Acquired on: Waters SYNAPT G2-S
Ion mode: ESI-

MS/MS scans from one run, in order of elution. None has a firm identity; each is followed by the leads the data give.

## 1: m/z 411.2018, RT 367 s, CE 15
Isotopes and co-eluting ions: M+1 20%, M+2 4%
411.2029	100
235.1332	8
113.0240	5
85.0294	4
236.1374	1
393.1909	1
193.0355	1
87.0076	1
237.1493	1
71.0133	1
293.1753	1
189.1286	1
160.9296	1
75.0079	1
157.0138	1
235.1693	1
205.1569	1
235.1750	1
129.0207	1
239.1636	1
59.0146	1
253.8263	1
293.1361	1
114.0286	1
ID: Ion formula probably C21H31O8-. A better scan would help confirm this.
Annotated peaks: 59.0146 C2H3O2-; 71.0133 C3H3O2-; 75.0079 C2H3O3-; 85.0294 C4H5O2-; 87.0076 C3H3O3-; 113.0240 C5H5O3-; 157.0138 C6H5O5-; 189.1286 C13H17O-; 193.0355 C6H9O7-; 235.1332 C14H19O3-; 235.1693 C15H23O2-; 237.1493 C14H21O3-; 239.1636 C14H23O3-; 293.1753 C17H25O4-; 393.1909 C21H29O7-; 411.2029 C21H31O8- (precursor)

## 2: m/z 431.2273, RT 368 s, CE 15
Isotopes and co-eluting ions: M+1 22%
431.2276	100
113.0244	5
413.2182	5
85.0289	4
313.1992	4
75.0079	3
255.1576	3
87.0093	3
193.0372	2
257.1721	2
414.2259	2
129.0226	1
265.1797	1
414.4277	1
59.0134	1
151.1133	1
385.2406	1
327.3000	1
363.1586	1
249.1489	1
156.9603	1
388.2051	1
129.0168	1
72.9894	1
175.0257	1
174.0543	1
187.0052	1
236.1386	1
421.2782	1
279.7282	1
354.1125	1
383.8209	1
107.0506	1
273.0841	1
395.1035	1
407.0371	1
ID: Ion formula probably C21H35O9-.
Annotated peaks: 59.0134 C2H3O2-; 75.0079 C2H3O3-; 85.0289 C4H5O2-; 87.0093 C3H3O3-; 107.0506 C7H7O-; 113.0244 C5H5O3-; 151.1133 C10H15O-; 175.0257 C6H7O6-; 249.1489 C15H21O3-; 265.1797 C16H25O3-; 313.1992 C17H29O5-; 413.2182 C21H33O8-; 431.2276 C21H35O9- (precursor)

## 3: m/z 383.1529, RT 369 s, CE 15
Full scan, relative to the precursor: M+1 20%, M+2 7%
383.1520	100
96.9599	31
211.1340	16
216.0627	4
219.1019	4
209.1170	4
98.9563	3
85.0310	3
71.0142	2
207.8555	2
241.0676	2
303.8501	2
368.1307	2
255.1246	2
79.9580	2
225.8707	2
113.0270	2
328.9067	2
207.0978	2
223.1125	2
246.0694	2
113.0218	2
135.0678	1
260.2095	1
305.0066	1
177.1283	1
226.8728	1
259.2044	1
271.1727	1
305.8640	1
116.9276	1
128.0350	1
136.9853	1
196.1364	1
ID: Likely formula C19H28O6S ([M-H]-, ion C19H27O6S-). Class: Steroids and steroid derivatives. A better scan would help confirm this.
Chance of each structure for C19H28O6S [M-H]-: 3beta-sulfooxy-16alpha-hydroxy-androst-5-en-17-one, CC12CCC3C(CC=C4CC(OS(=O)(=O)O)CCC43C)C1CC(O)C2=O, p=0.20; CC12CCC3C(C(O)C=C4CC(OS(=O)(=O)O)CCC43C)C1CCC2=O, p=0.06; CC12CCC3C(CC=C4CC(O)(OS(=O)(=O)O)CCC43C)C1CCC2=O, p=0.05; 11-ketoetiocholanolone sulfate, CC12CC(=O)C3C(CCC4CC(OS(=O)(=O)O)CCC43C)C1CCC2=O, p=0.05; 19-hydroxy-17-oxoandrost-5-en-3-yl sulfuric acid, CC12CCC3C(CC=C4CC(OS(=O)(=O)O)CCC43CO)C1CCC2=O, p=0.04; other, p=0.60
Annotated peaks: 71.0142 C3H3O2-; 96.9599 HO4S-; 177.1283 C12H17O-; 209.1170 C12H17O3-; 211.1340 C12H19O3-; 219.1019 C13H15O3-; 223.1125 C16H15O-; 255.1246 C13H19O5-; 259.2044 C18H27O-; 383.1520 C19H27O6S- (precursor)

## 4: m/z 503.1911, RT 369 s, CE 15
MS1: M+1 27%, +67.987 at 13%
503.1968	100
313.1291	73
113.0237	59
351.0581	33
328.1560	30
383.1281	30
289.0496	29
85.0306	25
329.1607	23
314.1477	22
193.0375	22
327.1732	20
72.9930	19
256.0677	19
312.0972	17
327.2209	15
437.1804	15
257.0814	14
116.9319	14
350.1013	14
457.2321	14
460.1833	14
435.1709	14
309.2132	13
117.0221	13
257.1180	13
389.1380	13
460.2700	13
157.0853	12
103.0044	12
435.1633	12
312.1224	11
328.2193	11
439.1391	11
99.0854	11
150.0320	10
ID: Ion formula probably C26H31O10-. A better scan would help confirm this.
Annotated peaks: 72.9930 C2HO3-; 85.0306 C4H5O2-; 103.0044 C3H3O4-; 113.0237 C5H5O3-; 257.0814 C15H13O4-; 257.1180 C16H17O3-; 313.1291 C15H21O7-; 327.1732 C24H23O-; 329.1607 C16H25O7-; 383.1281 C25H19O4-; 389.1380 C24H21O5-; 435.1633 C22H27O9-; 437.1804 C22H29O9-; 439.1391 C24H23O8-; 503.1968 C26H31O10- (precursor)

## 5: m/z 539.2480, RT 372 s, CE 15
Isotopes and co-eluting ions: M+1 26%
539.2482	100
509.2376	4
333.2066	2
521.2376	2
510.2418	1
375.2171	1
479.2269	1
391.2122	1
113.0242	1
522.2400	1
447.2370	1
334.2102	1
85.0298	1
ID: Mass differences fit H2O to 521.2376, CH2O to 509.2376, C2H4O2 to 479.2269. No formula scored well. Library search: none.

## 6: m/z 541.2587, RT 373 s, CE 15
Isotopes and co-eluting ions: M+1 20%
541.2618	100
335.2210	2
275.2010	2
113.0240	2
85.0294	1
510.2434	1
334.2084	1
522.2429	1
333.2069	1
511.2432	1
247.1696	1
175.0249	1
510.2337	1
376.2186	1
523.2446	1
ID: Candidate ion formulas, none certain: C22H41N2O13- (score 0.16, explains 95%). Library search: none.

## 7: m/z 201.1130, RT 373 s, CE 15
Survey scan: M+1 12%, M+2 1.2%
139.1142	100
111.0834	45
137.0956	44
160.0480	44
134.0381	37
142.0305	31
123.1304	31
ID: The ion is C10H17O4-. A better scan would help confirm this. Much of the strong signal is not assigned to this ion.

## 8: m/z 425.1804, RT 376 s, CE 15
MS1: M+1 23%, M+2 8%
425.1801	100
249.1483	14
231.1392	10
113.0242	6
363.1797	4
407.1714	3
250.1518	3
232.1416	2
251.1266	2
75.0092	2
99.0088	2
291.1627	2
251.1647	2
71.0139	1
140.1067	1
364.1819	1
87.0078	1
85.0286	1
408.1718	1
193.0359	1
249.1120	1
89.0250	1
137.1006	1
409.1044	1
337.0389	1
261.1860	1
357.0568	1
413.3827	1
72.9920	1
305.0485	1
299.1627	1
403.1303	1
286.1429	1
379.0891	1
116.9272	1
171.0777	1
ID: Ion formula probably C21H29O9-.
Chance of each structure for C21H30O9 [M-H]-: C=C(C(=O)O)C1CCC(C)C2CC(OC3OC(C(=O)O)C(O)C(O)C3O)C(C)=C2C1, p=0.07; C=C(C(=O)OC1OC(C(=O)O)C(O)C(O)C1O)C1CCC(C)C2CC(O)C(C)=C2C1, p=0.06; CC(C)C(=O)c1cc(COC(C)(C)C)ccc1OC1OC(C(=O)O)C(O)C(O)C1O, p=0.05; other, p=0.82
Annotated peaks: 71.0139 C3H3O2-; 72.9920 C2HO3-; 75.0092 C2H3O3-; 85.0286 C4H5O2-; 87.0078 C3H3O3-; 89.0250 C3H5O3-; 99.0088 C4H3O3-; 113.0242 C5H5O3-; 193.0359 C6H9O7-; 231.1392 C15H19O2-; 249.1120 C14H17O4-; 249.1483 C15H21O3-; 251.1266 C14H19O4-; 251.1647 C15H23O3-; 261.1860 C17H25O2-; 299.1627 C19H23O3-; 363.1797 C20H27O6-; 407.1714 C21H27O8-; 425.1801 C21H29O9- (precursor)

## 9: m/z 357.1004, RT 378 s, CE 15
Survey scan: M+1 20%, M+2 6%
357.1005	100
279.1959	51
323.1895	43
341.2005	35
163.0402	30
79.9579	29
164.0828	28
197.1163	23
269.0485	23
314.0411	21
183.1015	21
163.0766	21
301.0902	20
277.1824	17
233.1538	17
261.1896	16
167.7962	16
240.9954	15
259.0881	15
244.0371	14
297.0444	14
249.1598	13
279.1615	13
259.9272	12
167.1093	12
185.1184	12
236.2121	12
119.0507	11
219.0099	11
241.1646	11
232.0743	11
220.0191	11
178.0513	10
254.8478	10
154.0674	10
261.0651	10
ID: Ion formula probably C19H17O7-. This ion alone may not settle the call. Much of the strong signal is not assigned to this ion.

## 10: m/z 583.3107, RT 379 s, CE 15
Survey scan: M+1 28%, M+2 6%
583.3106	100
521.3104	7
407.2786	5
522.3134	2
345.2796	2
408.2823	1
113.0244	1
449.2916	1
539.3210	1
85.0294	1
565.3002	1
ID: Ion formula probably C30H47O11-.
Chance of each structure for C30H48O11 [M-H]-: Cholic acid glucuronide, CC(CCC(=O)O)C1CCC2C3C(O)CC4CC(OC5OC(C(=O)O)C(O)C(O)C5O)CCC4(C)C3CC(O)C12C, p=0.27; hyocholate 6-O-(beta-glucuronate), CC(CCC(=O)O)C1CCC2C3C(O)C(OC4OC(C(=O)O)C(O)C(O)C4O)C4CC(O)CCC4(C)C3CCC12C, p=0.07; choloyl-24-O-(beta-glucuronate), CC(CCC(=O)OC1OC(C(=O)O)C(O)C(O)C1O)C1CCC2C3C(O)CC4CC(O)CCC4(C)C3CC(O)C12C, p=0.05; CC(CCC(=O)O)C1CCC2C3C(OC4OC(C(=O)O)C(O)C(O)C4O)C(O)C4CC(O)CCC4(C)C3CCC12C, p=0.05; other, p=0.56
Annotated peaks: 85.0294 C4H5O2-; 113.0244 C5H5O3-; 345.2796 C23H37O2-; 407.2786 C24H39O5-; 449.2916 C26H41O6-; 521.3104 C29H45O8-; 539.3210 C29H47O9-; 565.3002 C30H45O10-; 583.3106 C30H47O11- (precursor)

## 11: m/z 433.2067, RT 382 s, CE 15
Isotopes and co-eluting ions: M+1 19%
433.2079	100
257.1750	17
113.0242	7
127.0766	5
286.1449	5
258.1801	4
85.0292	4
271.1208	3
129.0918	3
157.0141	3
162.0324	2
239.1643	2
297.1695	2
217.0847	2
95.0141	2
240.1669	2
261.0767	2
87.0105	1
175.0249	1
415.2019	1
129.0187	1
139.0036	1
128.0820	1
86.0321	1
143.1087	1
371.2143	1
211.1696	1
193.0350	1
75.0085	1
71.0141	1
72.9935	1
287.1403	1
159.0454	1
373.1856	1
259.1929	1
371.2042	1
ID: Likely formula C20H34O10 ([M-H]-, ion C20H33O10-).
Annotated peaks: 71.0141 C3H3O2-; 72.9935 C2HO3-; 75.0085 C2H3O3-; 85.0292 C4H5O2-; 95.0141 C5H3O2-; 113.0242 C5H5O3-; 127.0766 C7H11O2-; 129.0187 C5H5O4-; 129.0918 C7H13O2-; 143.1087 C8H15O2-; 157.0141 C6H5O5-; 159.0454 C10H7O2-; 175.0249 C6H7O6-; 193.0350 C6H9O7-; 211.1696 C13H23O2-; 239.1643 C14H23O3-; 257.1750 C14H25O4-; 259.1929 C14H27O4-; 271.1208 C13H19O6-; 297.1695 C16H25O5-; 371.2042 C19H31O7-; 373.1856 C18H29O8-; 433.2079 C20H33O10- (precursor)

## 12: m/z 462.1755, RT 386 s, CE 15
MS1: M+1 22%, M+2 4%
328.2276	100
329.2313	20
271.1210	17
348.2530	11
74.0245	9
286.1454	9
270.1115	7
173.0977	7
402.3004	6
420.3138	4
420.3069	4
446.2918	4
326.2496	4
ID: Ion formula probably C23H28NO9-. A better scan would help confirm this. Much of the strong signal is not assigned to this ion.

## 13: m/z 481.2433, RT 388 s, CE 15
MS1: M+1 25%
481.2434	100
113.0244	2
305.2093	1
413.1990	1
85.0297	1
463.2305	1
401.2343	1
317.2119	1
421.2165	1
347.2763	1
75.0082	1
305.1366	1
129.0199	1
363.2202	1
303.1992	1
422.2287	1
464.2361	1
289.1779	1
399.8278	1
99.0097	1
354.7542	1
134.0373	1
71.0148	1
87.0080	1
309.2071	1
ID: Likely formula C25H38O9 ([M-H]-, ion C25H37O9-).
Chance of each structure for C25H38O9 [M-H]-: 11-beta-hydroxyandrosterone-3-glucuronide, CC12CC(O)C3C(CCC4CC(OC5OC(C(=O)O)C(O)C(O)C5O)CCC43C)C1CCC2=O, p=0.34; CC12COC(=O)CC1CCC1C2CCC2(C)C1CCC2(C)OC1OC(C(=O)O)C(O)C(O)C1O, p=0.04; CC12CCC3C(CCC4CC(OC5OC(C(=O)O)C(O)C(O)C5O)CC(O)C43C)C1CCC2=O, p=0.03; other, p=0.59
Annotated peaks: 71.0148 C3H3O2-; 75.0082 C2H3O3-; 85.0297 C4H5O2-; 87.0080 C3H3O3-; 99.0097 C4H3O3-; 113.0244 C5H5O3-; 129.0199 C5H5O4-; 305.1366 C17H21O5-; 305.2093 C19H29O3-; 309.2071 C18H29O4-; 317.2119 C20H29O3-; 363.2202 C21H31O5-; 401.2343 C24H33O5-; 413.1990 C24H29O6-; 463.2305 C25H35O8-; 481.2434 C25H37O9- (precursor)

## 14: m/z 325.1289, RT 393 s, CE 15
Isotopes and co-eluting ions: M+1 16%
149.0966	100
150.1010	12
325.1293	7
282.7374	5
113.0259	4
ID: Likely formula C16H22O7 ([M-H]-, ion C16H21O7-).
Annotated peaks: 149.0966 C10H13O-; 325.1293 C16H21O7- (precursor)

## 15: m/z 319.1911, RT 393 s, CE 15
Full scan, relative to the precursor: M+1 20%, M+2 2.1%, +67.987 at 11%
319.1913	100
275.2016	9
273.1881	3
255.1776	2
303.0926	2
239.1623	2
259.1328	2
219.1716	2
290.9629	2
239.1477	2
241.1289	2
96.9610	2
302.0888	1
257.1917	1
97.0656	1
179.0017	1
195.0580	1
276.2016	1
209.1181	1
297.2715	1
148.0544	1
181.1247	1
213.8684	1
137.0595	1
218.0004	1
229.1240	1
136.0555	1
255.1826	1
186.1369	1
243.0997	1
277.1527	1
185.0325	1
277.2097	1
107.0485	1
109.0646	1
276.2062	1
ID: The ion is C19H27O4-.

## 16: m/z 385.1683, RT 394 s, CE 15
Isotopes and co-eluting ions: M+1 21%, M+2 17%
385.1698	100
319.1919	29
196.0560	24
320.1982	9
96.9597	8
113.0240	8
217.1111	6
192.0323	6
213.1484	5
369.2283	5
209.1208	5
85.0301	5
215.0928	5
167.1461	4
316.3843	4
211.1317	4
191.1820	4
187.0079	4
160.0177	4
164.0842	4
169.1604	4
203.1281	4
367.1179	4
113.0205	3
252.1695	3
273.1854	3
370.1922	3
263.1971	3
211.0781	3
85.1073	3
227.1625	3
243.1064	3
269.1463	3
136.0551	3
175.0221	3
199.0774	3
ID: Likely formula C19H30O6S ([M-H]-, ion C19H29O6S-). Class: Steroids and steroid derivatives. A better scan would help confirm this.
Chance of each structure for C19H30O6S [M-H]-: CC12CCC(OS(=O)(=O)O)CC1=CCC1C2CCC2(C)C(O)C(O)CC12, p=0.09; CC12CCC3C(CCC4C(O)C(OS(=O)(=O)O)CCC43C)C1CCC2=O, p=0.07; 11-beta-Hydroxyandrosterone-3-sulfate, CC12CC(O)C3C(CCC4CC(OS(=O)(=O)O)CCC43C)C1CCC2=O, p=0.07; CC12CCC(O)CC1=CC(O)C1C2CCC2(C)C(OS(=O)(=O)O)CCC12, p=0.03; other, p=0.74
Annotated peaks: 85.0301 C4H5O2-; 96.9597 HO4S-; 113.0240 C5H5O3-; 169.1604 C11H21O-; 175.0221 C10H7OS-; 187.0079 C7H7O4S-; 191.1820 C14H23-; 199.0774 C13H11O2-; 203.1281 C10H19O4-; 209.1208 C9H21O3S-; 213.1484 C12H21O3-; 215.0928 C10H15O5-; 243.1064 C12H19O3S-; 273.1854 C18H25O2-; 319.1919 C19H27O4-; 385.1698 C19H29O6S- (precursor)
